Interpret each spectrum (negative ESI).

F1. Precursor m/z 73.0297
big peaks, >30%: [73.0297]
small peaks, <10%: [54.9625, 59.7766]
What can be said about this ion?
Composition C3H5O2-; not identified further. May be an in-source fragment. RT 9.4 min. Energy setting: 40.

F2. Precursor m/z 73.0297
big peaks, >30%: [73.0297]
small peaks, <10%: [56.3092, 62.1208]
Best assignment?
Ion formula probably C3H5O2-. A better scan would help confirm this. RT 9.6 min. Energy setting: 40.

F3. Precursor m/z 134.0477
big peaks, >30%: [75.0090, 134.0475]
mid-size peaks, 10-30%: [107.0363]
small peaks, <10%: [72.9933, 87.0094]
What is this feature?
Composition C5H4N5-; not identified further. A better scan would help confirm this. RT 9.4 min. Energy setting: 40.

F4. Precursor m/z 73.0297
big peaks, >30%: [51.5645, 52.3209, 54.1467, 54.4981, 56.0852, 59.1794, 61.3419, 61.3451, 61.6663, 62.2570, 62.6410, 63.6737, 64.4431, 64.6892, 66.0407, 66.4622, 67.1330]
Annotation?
Composition C3H5O2-; not identified further. May be an in-source fragment. Much of the strong signal is not assigned to this ion. RT 9.8 min. Energy setting: 40.

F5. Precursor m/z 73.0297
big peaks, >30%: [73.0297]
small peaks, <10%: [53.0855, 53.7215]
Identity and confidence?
Ion formula probably C3H5O2-. A better scan would help confirm this. RT 9.7 min. Energy setting: 40.

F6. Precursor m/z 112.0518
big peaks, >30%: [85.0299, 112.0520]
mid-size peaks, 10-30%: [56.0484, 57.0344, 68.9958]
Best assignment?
C4H6N3O-; most likely C4H7N3O as [M-H]-. No structure assigned. RT 9.3 min. Energy setting: 40.

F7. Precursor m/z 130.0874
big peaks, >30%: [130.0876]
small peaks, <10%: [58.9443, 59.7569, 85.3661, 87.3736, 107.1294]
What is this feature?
Composition C6H12NO2-; not identified further. A better scan would help confirm this. RT 9.5 min. Energy setting: 40.

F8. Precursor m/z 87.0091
big peaks, >30%: [87.0092 [C3H3O3- (precursor)]]
mid-size peaks, 10-30%: [72.9935 [C2HO3- loss of CH2]]
small peaks, <10%: [50.3311]
What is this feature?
Ion formula probably C3H3O3-. This ion alone may not settle the call. RT 9.2 min. Energy setting: 40.

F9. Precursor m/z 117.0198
big peaks, >30%: [59.0138 [C2H3O2- loss of C2H2O2]]
mid-size peaks, 10-30%: [76.3392]
Best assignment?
Composition C4H5O4-; not identified further. A better scan would help confirm this. The spectrum may be mixed. RT 9.2 min. Energy setting: 40.

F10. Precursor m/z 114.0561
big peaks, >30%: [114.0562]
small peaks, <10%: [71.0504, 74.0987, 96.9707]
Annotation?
C5H8NO2-; most likely C5H9NO2 as [M-H]-. No structure assigned. RT 9.6 min. Energy setting: 40.

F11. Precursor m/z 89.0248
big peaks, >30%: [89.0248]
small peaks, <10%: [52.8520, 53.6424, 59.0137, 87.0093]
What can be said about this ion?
C3H5O3-; most likely C3H6O3 as [M-H]-. No structure assigned. RT 9.7 min. Energy setting: 40.

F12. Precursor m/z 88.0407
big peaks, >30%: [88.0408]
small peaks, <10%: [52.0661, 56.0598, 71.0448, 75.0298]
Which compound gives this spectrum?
Ion formula probably C3H6NO2-. RT 9.7 min. Energy setting: 40.

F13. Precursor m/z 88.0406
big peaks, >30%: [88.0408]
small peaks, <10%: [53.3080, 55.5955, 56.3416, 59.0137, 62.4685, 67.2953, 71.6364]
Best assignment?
Composition C3H6NO2-; not identified further. A better scan would help confirm this. RT 9.3 min. Energy setting: 40.

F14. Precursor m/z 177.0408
big peaks, >30%: [59.0137 [C2H3O2-], 87.0090 [C3H3O3- loss of C3H6O3], 94.9251]
mid-size peaks, 10-30%: [63.9400, 69.9979, 83.0149 [C4H3O2- loss of C2H6O4], 167.1155]
What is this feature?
Tentatively 2-keto-3-deoxy-d-gluconic acid, O=C(O)C(=O)CC(O)C(O)CO or a related isomer (C6H10O6, [M-H]-). RT 9.5 min. Energy setting: 40.
Structure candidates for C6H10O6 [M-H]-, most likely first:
- 2-keto-3-deoxy-d-gluconic acid, O=C(O)C(=O)CC(O)C(O)CO, p=0.47
- Glucosone, O=CC(=O)C(O)C(O)C(O)CO, p=0.08
- 2-dehydro-glucopyranose, O=C1C(O)OC(CO)C(O)C1O, p=0.07
- ribo-Hexos-3-ulose, O=CC(O)C(=O)C(O)C(O)CO, p=0.03
- other, p=0.35

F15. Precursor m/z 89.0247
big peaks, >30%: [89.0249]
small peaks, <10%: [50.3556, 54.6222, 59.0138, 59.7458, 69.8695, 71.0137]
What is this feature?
Composition C3H5O3-; not identified further. May be an in-source fragment. RT 9.5 min. Energy setting: 40.

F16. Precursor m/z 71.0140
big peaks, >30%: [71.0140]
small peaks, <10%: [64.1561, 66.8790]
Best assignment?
Ion formula probably C3H3O2-. This ion alone may not settle the call. RT 9.3 min. Energy setting: 40.

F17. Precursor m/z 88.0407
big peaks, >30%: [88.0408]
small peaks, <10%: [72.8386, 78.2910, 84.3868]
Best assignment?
Composition C3H6NO2-; not identified further. A better scan would help confirm this. RT 9.5 min. Energy setting: 40.

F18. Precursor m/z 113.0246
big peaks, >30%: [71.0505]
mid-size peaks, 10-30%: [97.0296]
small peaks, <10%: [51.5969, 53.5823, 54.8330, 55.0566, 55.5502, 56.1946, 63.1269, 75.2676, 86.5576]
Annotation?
Composition C5H5O3-; not identified further. Much of the strong signal is not assigned to this ion. RT 9.1 min. Energy setting: 40.

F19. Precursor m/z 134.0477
big peaks, >30%: [134.0474 [C5H4N5- (precursor)]]
mid-size peaks, 10-30%: [107.0367 [C4H3N4- loss of HCN]]
small peaks, <10%: [72.6566]
Annotation?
Ion formula probably C5H4N5-. A better scan would help confirm this. RT 9.2 min. Energy setting: 40.

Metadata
Organism: Mus musculus
Instrument: Thermo Q Exactive Plus Orbitrap
Study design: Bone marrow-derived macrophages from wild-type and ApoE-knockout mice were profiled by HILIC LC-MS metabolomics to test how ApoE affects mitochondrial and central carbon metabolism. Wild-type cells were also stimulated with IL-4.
Genotype: wild type
Dose: 20 ng/mL
Time: 16 hours
Treatment: IL-4
Material: bone marrow-derived macrophages
Data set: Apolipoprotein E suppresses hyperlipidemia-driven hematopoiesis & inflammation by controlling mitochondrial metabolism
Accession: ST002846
